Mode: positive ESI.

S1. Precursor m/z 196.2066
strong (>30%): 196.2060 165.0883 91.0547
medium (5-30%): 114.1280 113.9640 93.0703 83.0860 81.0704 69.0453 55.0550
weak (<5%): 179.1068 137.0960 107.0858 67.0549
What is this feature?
Likely formula C13H25N ([M+H]+, ion C13H26N+). Retention time: 2.3 min.

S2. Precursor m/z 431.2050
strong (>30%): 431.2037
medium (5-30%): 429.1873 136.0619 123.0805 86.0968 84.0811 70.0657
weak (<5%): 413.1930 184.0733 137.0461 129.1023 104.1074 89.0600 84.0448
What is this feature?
Small ions: 137.0461 C5H5N4O+, 104.1074 C5H14NO+, 89.0600 C4H9O2+, 86.0968 C5H12N+, 84.0811 C5H10N+, 84.0448 C4H6NO+, 70.0657 C4H8N+. Possible markers: 104.1074 (choline), 89.0600 (polyethylene glycol unit), 84.0811 (lysine or pipecolate immonium). Retention time: 2.4 min.

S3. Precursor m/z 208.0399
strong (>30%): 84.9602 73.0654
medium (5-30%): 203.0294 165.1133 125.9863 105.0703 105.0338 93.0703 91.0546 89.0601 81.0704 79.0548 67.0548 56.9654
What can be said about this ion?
Small ions: 89.0601 C4H9O2+, 73.0654 C4H9O+. Possible markers: 89.0601 (polyethylene glycol unit). Retention time: 2.4 min.

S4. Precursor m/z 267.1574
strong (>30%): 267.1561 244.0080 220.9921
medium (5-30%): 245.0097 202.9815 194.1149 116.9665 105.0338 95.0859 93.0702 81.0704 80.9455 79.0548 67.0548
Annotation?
Tentative composition C13H24NaO4+. This scan alone may not settle the call. Retention time: 2.3 min.

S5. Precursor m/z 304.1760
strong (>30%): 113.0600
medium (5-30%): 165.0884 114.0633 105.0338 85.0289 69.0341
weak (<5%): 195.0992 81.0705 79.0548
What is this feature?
[M+NH4]+ of C14H22O6, probably C=C(C)C(=O)OCCOCCOCCOC(=O)C(=C)C. Likely class: Carboxylic acids and derivatives. Retention time: 2.3 min.
Peak formulas, by exact mass: m/z 69.0341 C4H5O+ | m/z 81.0705 C6H9+ | m/z 85.0289 C4H5O2+ | m/z 105.0338 C7H5O+ | m/z 113.0600 C6H9O2+
Structure candidates for C14H22O6 [M+NH4]+, most likely first: 71% C=C(C)C(=O)OCCOCCOCCOC(=O)C(=C)C | 29% none of these

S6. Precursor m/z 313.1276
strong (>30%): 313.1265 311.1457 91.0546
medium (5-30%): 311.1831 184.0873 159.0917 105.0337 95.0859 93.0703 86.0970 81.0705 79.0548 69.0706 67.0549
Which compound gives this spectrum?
Small ions: 159.0917 C10H11N2+, 95.0859 C7H11+, 93.0703 C7H9+, 91.0546 C7H7+, 86.0970 C5H12N+, 81.0705 C6H9+, 79.0548 C6H7+, 69.0706 C5H9+, 67.0549 C5H7+. Possible markers: 159.0917 (tryptophan immonium), 91.0546 (benzyl or tropylium), 86.0970 (leucine or isoleucine immonium). Retention time: 2.3 min.

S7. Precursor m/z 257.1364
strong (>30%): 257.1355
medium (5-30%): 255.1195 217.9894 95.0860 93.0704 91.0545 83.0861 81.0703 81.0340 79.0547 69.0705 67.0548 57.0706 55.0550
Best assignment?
Small ions: 95.0860 C7H11+, 93.0704 C7H9+, 91.0545 C7H7+, 83.0861 C6H11+, 81.0703 C6H9+, 79.0547 C6H7+, 69.0705 C5H9+, 67.0548 C5H7+, 57.0706 C4H9+, 55.0550 C4H7+. Possible markers: 91.0545 (benzyl or tropylium). Retention time: 2.4 min.

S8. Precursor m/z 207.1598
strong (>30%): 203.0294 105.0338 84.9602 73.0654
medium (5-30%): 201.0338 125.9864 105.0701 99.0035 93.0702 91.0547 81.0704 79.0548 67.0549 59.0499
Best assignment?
Likely formula C10H22O4 ([M+H]+, ion C10H23O4+). Retention time: 2.3 min.

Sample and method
Sample origin: Mus musculus
Acquired on: Q Exactive
Preparation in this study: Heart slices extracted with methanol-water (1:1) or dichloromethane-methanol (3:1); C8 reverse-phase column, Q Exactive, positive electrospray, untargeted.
Extract: methanol-water (1:1)
Method: C8 column, positive mode, Q Exactive
Latitude and longitude as deposited: 35.19 N, 97.44 W
Material: heart slices
Study: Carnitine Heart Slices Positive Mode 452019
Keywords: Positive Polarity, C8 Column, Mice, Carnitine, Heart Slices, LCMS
